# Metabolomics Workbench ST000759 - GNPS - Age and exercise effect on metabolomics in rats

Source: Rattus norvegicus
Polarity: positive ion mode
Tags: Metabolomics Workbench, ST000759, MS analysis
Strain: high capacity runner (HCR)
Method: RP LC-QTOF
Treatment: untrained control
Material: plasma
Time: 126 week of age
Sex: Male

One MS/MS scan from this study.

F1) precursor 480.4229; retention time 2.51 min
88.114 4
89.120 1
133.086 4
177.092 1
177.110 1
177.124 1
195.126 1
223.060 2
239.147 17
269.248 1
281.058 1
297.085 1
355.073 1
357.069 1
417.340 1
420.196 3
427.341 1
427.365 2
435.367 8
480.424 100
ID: The ion is C26H58NO6+. A better scan would help confirm this.
